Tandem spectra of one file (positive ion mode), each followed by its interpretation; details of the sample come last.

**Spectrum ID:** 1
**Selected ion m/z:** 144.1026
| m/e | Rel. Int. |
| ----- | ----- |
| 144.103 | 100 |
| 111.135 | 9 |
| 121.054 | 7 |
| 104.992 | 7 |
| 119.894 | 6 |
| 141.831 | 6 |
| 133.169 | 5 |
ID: Best ion formula, uncertain: C7H14NO2+. A better scan would help confirm this. tR 1.5 min. Collision energy 15.

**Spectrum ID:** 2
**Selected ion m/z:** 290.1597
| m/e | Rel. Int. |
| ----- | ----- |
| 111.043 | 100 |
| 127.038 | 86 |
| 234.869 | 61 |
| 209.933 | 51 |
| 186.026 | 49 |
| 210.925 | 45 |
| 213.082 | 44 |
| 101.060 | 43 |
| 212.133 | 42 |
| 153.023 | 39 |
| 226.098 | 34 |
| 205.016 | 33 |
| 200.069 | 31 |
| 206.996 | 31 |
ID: Best ion formula, uncertain: C13H24NO6+. A better scan would help confirm this. Much of the strong signal is not assigned to this ion. tR 1.5 min. Collision energy 15.

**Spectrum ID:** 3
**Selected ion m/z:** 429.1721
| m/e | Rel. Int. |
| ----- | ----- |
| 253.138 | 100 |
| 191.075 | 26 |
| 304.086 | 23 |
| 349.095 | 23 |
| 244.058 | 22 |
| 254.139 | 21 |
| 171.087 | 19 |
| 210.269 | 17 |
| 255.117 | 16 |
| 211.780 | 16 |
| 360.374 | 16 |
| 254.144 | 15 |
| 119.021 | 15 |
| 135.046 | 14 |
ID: The ion is C18H30NaO10+. A better scan would help confirm this. Much of the strong signal is not assigned to this ion. tR 4.7 min. Collision energy 15.

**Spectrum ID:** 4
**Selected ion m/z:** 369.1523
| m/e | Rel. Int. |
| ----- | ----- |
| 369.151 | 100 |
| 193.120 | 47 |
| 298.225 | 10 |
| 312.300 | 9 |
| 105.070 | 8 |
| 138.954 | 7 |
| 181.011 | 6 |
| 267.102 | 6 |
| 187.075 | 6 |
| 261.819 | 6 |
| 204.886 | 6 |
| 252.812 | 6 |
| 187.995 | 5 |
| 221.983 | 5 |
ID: Best ion formula, uncertain: C16H26NaO8+. A better scan would help confirm this. Confidence 0.76. tR 4.0 min. Collision energy 15.
Annotated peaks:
  m/z 105.070 C8H9+
  m/z 181.011 C6H6NaO5+ (loss of C10H20O3)
  m/z 193.120 C10H18NaO2+ (loss of C6H8O6)
  m/z 369.151 C16H26NaO8+ precursor

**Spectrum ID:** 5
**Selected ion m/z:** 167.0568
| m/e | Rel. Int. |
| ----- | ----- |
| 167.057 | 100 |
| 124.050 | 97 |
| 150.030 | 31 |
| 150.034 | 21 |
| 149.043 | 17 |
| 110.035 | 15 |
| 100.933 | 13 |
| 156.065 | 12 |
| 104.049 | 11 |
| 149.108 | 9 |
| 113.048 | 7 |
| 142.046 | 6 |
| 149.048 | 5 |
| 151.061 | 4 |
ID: Ion C6H7N4O2+, likely [M+H]+ of C6H6N4O2; structure open. Confidence 0.88. tR 1.5 min. Collision energy 15.
Possible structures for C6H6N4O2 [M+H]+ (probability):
  1-Methylxanthine, Cn1c(=O)[nH]c2nc[nH]c2c1=O: 0.30
  3-Methylxanthine, Cn1c(=O)[nH]c(=O)c2[nH]cnc21: 0.09
  7-methylxanthine, Cn1cnc2nc(O)nc(O)c21: 0.04
  other: 0.57
Annotated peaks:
  m/z 110.035 C4H4N3O+ (loss of C2H3NO)
  m/z 124.050 C5H6N3O+ (loss of HNCO)
  m/z 150.030 C6H4N3O2+ (loss of NH3)
  m/z 167.057 C6H7N4O2+ precursor

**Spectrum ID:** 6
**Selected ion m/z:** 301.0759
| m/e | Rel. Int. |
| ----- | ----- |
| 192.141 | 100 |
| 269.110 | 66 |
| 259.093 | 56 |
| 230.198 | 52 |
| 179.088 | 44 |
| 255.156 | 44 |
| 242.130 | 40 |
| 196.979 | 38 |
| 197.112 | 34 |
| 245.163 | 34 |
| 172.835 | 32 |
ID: Best ion formula, uncertain: C18H15NaOP+. Another ion of the same compound would help confirm this. Much of the strong signal is not assigned to this ion. The spectrum may be mixed. tR 10.1 min. Collision energy 15.

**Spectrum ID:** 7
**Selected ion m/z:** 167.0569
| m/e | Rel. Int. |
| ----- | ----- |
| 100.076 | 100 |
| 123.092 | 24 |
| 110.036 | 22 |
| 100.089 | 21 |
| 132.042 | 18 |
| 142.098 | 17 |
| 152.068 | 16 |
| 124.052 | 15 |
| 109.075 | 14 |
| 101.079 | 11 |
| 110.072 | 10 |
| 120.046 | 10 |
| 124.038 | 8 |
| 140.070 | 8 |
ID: The ion is C6H7N4O2+. A better scan would help confirm this. Much of the strong signal is not assigned to this ion. The spectrum may be mixed. tR 1.3 min. Collision energy 15.

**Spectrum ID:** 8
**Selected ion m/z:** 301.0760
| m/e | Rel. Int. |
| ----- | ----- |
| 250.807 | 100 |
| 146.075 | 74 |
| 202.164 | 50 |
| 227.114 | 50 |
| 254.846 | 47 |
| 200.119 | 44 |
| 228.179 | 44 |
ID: Best ion formula, uncertain: C14H13N4O2S+. Much of the strong signal is not assigned to this ion. The spectrum may be mixed. tR 9.8 min. Collision energy 15.

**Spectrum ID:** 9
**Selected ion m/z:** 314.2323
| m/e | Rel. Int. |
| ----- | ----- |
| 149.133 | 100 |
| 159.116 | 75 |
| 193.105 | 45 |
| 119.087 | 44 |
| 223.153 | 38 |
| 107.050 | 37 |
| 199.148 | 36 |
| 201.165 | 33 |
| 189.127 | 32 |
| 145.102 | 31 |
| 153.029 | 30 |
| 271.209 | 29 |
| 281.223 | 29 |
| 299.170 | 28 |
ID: By mass alone: 149.133 C11H17+. No confident formula. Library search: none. tR 6.5 min. Collision energy 15.

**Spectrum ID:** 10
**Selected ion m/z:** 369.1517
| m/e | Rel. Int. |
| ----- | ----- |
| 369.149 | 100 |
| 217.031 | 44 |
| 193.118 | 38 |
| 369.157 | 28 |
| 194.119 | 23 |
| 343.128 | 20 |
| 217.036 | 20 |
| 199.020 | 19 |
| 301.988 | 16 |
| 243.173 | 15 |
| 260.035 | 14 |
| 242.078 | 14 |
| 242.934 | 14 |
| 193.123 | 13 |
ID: Best ion formula, uncertain: C16H26NaO8+. tR 4.9 min. Collision energy 15.

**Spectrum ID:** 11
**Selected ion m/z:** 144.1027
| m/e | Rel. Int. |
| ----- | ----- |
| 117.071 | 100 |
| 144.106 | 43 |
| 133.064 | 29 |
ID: Best ion formula, uncertain: C7H14NO2+. A better scan would help confirm this. Much of the strong signal is not assigned to this ion. tR 9.9 min. Collision energy 15.

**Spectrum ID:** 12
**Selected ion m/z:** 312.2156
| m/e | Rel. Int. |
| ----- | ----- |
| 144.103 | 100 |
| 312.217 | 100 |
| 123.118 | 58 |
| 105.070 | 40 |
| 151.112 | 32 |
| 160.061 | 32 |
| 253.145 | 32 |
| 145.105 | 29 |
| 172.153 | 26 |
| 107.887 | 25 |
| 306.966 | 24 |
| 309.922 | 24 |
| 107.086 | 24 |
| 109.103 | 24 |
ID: Best ion formula, uncertain: C17H30NO4+. tR 6.4 min. Collision energy 15.

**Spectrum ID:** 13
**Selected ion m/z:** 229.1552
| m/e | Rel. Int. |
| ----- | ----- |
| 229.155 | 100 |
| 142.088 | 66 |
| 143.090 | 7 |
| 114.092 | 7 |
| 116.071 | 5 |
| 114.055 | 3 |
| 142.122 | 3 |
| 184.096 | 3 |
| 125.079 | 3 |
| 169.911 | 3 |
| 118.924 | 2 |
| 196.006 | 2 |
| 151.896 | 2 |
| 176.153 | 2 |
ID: The ion is C11H21N2O3+. A better scan would help confirm this. tR 1.3 min. Collision energy 15.

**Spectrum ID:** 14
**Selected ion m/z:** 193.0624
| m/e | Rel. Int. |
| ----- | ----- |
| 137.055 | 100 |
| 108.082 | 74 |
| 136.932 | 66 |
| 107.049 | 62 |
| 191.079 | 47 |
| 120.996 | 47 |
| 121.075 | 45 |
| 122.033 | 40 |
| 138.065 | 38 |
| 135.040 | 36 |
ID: Likely multiply charged ion. Another ion of the same compound would help confirm this. Confidence 0.90. tR 4.7 min. Collision energy 15.

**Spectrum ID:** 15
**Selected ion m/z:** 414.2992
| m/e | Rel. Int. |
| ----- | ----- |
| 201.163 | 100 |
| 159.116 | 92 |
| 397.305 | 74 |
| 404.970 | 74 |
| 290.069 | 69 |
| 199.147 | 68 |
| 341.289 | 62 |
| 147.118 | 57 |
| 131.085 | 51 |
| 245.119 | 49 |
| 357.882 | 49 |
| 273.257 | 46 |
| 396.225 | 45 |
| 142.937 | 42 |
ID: The ion is C26H40NO3+. A better scan would help confirm this. Much of the strong signal is not assigned to this ion. tR 7.2 min. Collision energy 15.

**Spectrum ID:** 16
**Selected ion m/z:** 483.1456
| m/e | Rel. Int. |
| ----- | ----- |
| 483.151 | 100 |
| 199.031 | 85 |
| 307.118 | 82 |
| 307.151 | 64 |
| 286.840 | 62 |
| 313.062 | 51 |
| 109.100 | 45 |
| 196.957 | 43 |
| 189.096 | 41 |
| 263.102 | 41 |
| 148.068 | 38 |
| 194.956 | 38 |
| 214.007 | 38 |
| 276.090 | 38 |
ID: Best ion formula, uncertain: C20H28NaO12+. A better scan would help confirm this. tR 3.4 min. Collision energy 15.

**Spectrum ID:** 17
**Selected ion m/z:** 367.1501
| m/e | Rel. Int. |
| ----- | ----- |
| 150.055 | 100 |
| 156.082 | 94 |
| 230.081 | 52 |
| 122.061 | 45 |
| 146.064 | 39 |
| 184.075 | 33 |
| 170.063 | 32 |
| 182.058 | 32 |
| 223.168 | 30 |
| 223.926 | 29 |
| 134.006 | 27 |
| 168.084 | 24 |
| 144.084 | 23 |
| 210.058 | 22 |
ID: By mass alone: 156.082 C11H10N+. No confident formula. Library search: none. tR 1.3 min. Collision energy 15.

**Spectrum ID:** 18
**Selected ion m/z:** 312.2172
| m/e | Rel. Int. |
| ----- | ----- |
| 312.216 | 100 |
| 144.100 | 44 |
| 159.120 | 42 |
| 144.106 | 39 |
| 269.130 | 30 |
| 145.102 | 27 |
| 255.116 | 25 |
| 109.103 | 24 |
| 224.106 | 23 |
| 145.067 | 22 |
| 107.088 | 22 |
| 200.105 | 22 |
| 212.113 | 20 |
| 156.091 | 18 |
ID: Best ion formula, uncertain: C17H30NO4+. A better scan would help confirm this. Much of the strong signal is not assigned to this ion. tR 6.6 min. Collision energy 15.

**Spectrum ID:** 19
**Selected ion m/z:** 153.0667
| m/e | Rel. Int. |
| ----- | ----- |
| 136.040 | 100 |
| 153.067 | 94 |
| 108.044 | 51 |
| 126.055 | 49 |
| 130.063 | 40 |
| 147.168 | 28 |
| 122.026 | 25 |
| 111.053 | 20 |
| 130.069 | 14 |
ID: Tentatively N1-Methyl-4-pyridone-3-carboxamide, Cn1ccc(=O)c(C(N)=O)c1 (C7H8N2O2, [M+H]+). Confidence 0.56. tR 1.5 min. Collision energy 15.
Possible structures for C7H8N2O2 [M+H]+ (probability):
  N1-Methyl-4-pyridone-3-carboxamide, Cn1ccc(=O)c(C(N)=O)c1: 0.56
  2-(3-methyl-5-oxopyrrol-2-ylidene)acetamide, CC1=CC(=O)NC1=CC(N)=O: 0.05
  other: 0.39
Annotated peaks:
  m/z 108.044 C6H6NO+ (loss of CH3NO)
  m/z 126.055 C6H8NO2+ (loss of HCN)
  m/z 136.040 C7H6NO2+ (loss of NH3)
  m/z 153.067 C7H9N2O2+ precursor

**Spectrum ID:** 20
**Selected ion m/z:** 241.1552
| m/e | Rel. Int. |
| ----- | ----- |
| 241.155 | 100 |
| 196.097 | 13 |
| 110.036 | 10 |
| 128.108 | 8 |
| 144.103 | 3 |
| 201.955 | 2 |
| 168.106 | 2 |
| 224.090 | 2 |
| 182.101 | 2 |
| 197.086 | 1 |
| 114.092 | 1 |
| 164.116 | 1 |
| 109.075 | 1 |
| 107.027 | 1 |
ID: Best ion formula, uncertain: C12H21N2O3+. A better scan would help confirm this. Confidence 0.78. tR 1.1 min. Collision energy 15.
Annotated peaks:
  m/z 109.075 C6H9N2+ (loss of C6H12O3)
  m/z 114.092 C6H12NO+ (loss of C6H9NO2)
  m/z 128.108 C7H14NO+ (loss of C5H7NO2)
  m/z 144.103 C7H14NO2+ (loss of C5H7NO)
  m/z 196.097 C10H14NO3+ (loss of C2H7N)
  m/z 241.155 C12H21N2O3+ precursor

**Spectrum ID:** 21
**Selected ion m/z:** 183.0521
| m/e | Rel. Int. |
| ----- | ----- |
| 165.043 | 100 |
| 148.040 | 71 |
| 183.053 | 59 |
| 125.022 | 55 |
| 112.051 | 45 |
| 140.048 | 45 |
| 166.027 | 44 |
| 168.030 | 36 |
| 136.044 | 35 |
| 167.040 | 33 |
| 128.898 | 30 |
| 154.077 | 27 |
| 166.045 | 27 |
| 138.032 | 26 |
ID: Best ion formula, uncertain: C6H7N4O3+. Much of the strong signal is not assigned to this ion. tR 1.4 min. Collision energy 15.

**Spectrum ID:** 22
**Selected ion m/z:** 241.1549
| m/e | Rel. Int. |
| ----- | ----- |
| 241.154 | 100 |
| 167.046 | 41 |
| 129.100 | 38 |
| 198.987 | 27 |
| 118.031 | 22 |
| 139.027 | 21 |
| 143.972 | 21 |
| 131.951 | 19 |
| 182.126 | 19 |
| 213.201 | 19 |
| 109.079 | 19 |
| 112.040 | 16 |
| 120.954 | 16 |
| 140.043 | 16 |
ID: The ion is C12H21N2O3+. A better scan would help confirm this. Much of the strong signal is not assigned to this ion. tR 0.9 min. Collision energy 15.

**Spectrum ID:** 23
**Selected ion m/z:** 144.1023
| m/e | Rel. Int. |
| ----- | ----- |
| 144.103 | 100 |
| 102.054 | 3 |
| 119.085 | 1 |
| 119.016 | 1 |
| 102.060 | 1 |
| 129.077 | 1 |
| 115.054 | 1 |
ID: Best ion formula, uncertain: C7H14NO2+. tR 1.0 min. Collision energy 15.

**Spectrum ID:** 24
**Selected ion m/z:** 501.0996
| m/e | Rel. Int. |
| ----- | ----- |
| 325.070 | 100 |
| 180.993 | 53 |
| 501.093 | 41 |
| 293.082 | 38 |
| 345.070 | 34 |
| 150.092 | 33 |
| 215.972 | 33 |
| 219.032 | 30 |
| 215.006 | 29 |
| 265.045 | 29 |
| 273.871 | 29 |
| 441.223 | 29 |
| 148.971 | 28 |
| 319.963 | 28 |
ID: Best ion formula, uncertain: C22H22NaO12+. A better scan would help confirm this. tR 4.8 min. Collision energy 15.

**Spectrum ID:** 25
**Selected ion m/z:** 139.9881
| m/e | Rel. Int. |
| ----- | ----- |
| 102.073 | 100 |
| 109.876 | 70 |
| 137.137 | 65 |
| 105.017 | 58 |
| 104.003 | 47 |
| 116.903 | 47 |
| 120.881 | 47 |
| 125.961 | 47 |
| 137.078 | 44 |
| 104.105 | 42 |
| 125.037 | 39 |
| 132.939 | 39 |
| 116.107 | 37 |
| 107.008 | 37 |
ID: Likely inorganic or metal-containing ion. A better scan would help confirm this. Confidence 0.78. tR 7.7 min. Collision energy 15.

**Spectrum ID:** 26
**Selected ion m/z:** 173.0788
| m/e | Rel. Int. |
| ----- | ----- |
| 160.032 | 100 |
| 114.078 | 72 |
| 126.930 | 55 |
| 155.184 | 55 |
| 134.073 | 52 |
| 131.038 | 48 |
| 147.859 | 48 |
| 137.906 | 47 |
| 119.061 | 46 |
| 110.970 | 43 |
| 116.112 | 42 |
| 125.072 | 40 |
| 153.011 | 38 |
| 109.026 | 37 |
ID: No confident formula. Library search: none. tR 9.4 min. Collision energy 15.

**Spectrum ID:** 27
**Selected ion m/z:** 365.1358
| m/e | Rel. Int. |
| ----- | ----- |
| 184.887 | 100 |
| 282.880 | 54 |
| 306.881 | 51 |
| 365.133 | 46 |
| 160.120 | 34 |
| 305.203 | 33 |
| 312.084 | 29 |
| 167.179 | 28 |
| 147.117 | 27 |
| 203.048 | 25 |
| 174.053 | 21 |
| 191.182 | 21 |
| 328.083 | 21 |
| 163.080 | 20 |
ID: By mass alone: 167.179 C12H23+, 147.117 C11H15+. No confident formula. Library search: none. tR 9.3 min. Collision energy 15.

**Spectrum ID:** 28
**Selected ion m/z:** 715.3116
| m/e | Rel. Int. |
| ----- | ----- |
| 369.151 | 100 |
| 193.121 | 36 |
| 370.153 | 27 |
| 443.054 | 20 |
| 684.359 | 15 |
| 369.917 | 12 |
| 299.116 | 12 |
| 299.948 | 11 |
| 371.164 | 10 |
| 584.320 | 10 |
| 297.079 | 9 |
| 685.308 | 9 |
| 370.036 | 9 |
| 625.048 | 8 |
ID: Best ion formula, uncertain: C32H53NNaO13S+. The selected precursor is its M+1 isotope peak. Confidence 0.69. tR 4.7 min. Collision energy 15.

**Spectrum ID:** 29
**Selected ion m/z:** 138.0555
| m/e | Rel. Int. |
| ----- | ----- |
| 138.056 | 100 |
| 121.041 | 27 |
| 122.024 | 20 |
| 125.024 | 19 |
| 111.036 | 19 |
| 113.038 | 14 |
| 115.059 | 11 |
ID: The ion is C7H8NO2+. A better scan would help confirm this. tR 1.0 min. Collision energy 15.

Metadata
Acquired on: Waters SYNAPT G2-S
